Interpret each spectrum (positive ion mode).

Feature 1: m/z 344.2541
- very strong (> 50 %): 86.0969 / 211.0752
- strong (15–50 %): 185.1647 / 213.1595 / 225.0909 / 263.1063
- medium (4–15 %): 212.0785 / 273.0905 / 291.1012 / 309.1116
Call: Ion formula probably C17H34N3O4+. Some main peaks are unassigned, so the spectrum may be mixed. Eluted at 2.4 min.

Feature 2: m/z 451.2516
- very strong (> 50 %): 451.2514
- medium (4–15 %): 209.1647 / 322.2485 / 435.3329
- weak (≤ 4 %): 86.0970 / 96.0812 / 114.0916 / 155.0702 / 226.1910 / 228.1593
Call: Composition C19H40NaO10+; not identified further. Another ion of the same compound would help confirm this. Eluted at 2.4 min.

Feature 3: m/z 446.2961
- very strong (> 50 %): 89.0602 [C4H9O2+] / 103.0757 [C5H11O2+] / 133.0860 [C6H13O3+]
- strong (15–50 %): 147.1015 [C7H15O3+] / 177.1121 [C8H17O4+] / 429.2693 [C19H41O10+ (NH3 lost)]
- medium (4–15 %): 87.0446 [C4H7O2+] / 104.0790 / 134.0893 / 430.2732
Call: [M+NH4]+ of C19H40O10, probably nonaethylene glycol monomethyl ether, COCCOCCOCCOCCOCCOCCOCCOCCOCCO. Confidence 0.73. Eluted at 2.4 min.
Chance of each structure for C19H40O10 [M+NH4]+: nonaethylene glycol monomethyl ether, COCCOCCOCCOCCOCCOCCOCCOCCOCCO 73% | other 27%

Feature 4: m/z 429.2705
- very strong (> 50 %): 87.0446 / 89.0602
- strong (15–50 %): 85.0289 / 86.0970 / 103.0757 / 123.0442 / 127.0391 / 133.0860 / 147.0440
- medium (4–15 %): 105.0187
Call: Candidate ion formulas, none certain: C20H37N4O6+ (91% of fragment height). Small ions: 133.0860 C6H13O3+, 127.0391 C6H7O3+, 123.0442 C7H7O2+, 105.0187 C3H5O4+, 103.0757 C5H11O2+, 89.0602 C4H9O2+, 87.0446 C4H7O2+, 86.0970 C5H12N+, 85.0289 C4H5O2+. Possible markers: 133.0860 (polyethylene glycol unit), 89.0602 (polyethylene glycol unit), 86.0970 (leucine or isoleucine immonium). Eluted at 2.4 min.

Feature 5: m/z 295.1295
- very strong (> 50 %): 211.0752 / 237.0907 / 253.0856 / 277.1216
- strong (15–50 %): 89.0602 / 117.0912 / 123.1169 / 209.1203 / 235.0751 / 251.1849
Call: Small ions: 123.1169 C9H15+, 117.0912 C6H13O2+, 89.0602 C4H9O2+. Possible markers: 89.0602 (polyethylene glycol unit). Eluted at 2.5 min.

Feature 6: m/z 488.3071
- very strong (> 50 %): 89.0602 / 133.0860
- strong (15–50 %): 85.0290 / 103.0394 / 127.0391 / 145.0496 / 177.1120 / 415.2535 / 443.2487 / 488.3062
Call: Candidate ion formulas, none certain: C21H46NO11+ (87% of fragment height). If C21H46NO11+: fragment formulas: 443.2487 C19H39O11+, 415.2535 C18H39O10+, 177.1120 C8H17O4+, 145.0496 C6H9O4+, 133.0860 C6H13O3+, 127.0391 C6H7O3+, 103.0394 C4H7O3+, 89.0602 C4H9O2+, 85.0290 C4H5O2+. Mass differences fit C2H7N to 443.2487. Eluted at 2.5 min.

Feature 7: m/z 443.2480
- very strong (> 50 %): 89.0602 [C4H9O2+] / 133.0860 [C6H13O3+]
- strong (15–50 %): 135.0805 [C9H11O+]
- medium (4–15 %): 86.0969 / 177.0546 [C10H9O3+] / 177.1120 [C8H17O4+] / 187.1116 [C13H15O+] / 215.1066 [C14H15O2+] / 233.1170 [C14H17O3+] / 245.1169
Call: Likely formula C19H38O11 ([M+H]+, ion C19H39O11+). Confidence 0.77. Eluted at 2.5 min.
Chance of each structure for C19H38O11 [M+H]+: O=C(O)CCOCCOCCOCCOCCOCCOCCOCCOCCO 18% | COC(=O)COCCOCCOCCOCCOCCOCCOCCOCCO 6% | other 76%

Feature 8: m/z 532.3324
- very strong (> 50 %): 89.0602 [C4H9O2+] / 103.0757 [C5H11O2+] / 133.0860 [C6H13O3+]
- strong (15–50 %): 133.1009 [C10H13+] / 147.1016 [C7H15O3+] / 177.1120 [C8H17O4+] / 532.3328 [precursor]
- medium (4–15 %): 162.0220 / 191.1429 [C13H19O+] / 209.1536 [C13H21O2+]
Call: Likely formula C23H46O12 ([M+NH4]+, ion C23H50NO12+). Confidence 0.82. Eluted at 2.6 min.

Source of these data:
Source given for the study: environmental samples
Acquired on: Q-Exactive
Preparation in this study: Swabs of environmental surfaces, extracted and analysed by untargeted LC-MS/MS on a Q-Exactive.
Material: environmental swab
Setting: human habitat
Study: MS Human Habitat Group 2
Accession: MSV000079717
